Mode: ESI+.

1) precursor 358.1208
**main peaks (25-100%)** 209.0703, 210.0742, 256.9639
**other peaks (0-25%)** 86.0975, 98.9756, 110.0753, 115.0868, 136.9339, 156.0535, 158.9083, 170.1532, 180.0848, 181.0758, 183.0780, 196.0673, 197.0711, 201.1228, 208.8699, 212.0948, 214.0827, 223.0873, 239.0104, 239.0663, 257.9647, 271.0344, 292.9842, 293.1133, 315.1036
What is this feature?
Best ion formula, uncertain: C18H20N3O3S+. Observed at 3.3 min.
Assigned peaks: 223.0873: C14H11N2O+ (loss of C4H9NO2S); 209.0703: C13H9N2O+ (loss of C5H11NO2S); 197.0711: C12H9N2O+ (loss of C6H11NO2S); 181.0758: C12H9N2+ (loss of C6H11NO3S); 115.0868: C5H11N2O+

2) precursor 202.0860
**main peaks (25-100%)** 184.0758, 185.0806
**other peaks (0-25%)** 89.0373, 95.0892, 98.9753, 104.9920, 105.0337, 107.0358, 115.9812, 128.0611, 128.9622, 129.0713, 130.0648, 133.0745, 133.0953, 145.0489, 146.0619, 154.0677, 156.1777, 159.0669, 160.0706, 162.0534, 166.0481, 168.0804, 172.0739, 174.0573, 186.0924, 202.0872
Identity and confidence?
Tentative formulas, best first: C12H12NO2+ (45% of fragment height). The first would be C12H11NO2 as [M+H]+. Under C12H12NO2+: assigned ions: 184.0758 C12H10NO+, 162.0534 C9H8NO2+, 130.0648 C9H8N+, 105.0337 C7H5O+, 89.0373 C7H5+. Mass differences fit H2O to 184.0758. Observed at 3.4 min.

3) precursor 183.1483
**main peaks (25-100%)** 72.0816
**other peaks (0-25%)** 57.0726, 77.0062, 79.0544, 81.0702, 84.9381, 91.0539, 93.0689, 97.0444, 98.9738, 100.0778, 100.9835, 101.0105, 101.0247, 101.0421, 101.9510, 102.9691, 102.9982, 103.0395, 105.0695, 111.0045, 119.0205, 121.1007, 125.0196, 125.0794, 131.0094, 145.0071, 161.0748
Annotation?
Likely formula C10H18N2O ([M+H]+, ion C10H19N2O+). Observed at 3.6 min.

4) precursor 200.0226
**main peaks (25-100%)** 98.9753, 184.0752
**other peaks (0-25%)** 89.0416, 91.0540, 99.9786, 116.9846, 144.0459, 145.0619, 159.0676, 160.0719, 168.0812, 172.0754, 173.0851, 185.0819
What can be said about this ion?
Probably not a sample metabolite as such: calcium adduct ion, CaC6H10NO4+. Observed at 3.6 min.

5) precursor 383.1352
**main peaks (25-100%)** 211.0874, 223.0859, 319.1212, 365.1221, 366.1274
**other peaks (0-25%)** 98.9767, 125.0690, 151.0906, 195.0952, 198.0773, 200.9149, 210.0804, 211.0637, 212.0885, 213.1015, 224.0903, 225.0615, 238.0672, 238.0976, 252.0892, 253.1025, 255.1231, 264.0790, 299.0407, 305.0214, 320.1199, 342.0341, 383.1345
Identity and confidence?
Mass differences fit CH2O2 + H2O to 319.1212. Observed at 3.6 min.

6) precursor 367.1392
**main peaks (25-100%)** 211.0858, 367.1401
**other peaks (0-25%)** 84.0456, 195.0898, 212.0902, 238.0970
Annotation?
Tentative formulas, best first: C19H19N4O4+ (82% of fragment height). Mass differences fit C5H7NO3 to 238.0970. Observed at 3.7 min.

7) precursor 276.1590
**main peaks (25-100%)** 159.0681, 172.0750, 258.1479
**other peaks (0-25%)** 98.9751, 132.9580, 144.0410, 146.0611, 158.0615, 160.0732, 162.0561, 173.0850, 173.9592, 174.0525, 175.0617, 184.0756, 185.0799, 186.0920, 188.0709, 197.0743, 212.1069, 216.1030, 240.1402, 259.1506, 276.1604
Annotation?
Likely formula C16H21NO3 ([M+H]+, ion C16H22NO3+). This scan alone may not settle the call. Observed at 3.7 min.
Assigned peaks: 276.1604: C16H22NO3+ precursor; 258.1479: C16H20NO2+ (loss of H2O); 212.1069: C14H14NO+ (loss of C2H8O2); 188.0709: C11H10NO2+ (loss of C5H12O); 175.0617: C10H9NO2+•; 172.0750: C11H10NO+ (loss of C5H12O2); 159.0681: C10H9NO+•

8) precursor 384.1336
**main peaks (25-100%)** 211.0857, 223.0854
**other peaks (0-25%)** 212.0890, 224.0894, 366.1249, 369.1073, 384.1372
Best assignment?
Best ion formula, uncertain: C23H18N3O3+. This scan alone may not settle the call. Observed at 3.8 min.
Assigned peaks: 384.1372: C23H18N3O3+ precursor; 366.1249: C23H16N3O2+ (loss of H2O); 223.0854: C14H11N2O+ (loss of C9H7NO2); 211.0857: C13H11N2O+ (loss of C10H7NO2)

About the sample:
Organism or sample type: Pseudomonas aeruginosa
MS platform: impact
Preparation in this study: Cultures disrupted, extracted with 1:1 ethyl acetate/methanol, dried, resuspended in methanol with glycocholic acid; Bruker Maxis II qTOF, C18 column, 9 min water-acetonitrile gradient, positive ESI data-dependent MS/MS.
Run details: time: 72 h; setting: static 24-well plate, 37 C; porcine gastric mucin % w/v: 0.5; strain: PAO1; medium: SCFM3 artificial sputum medium
Dataset: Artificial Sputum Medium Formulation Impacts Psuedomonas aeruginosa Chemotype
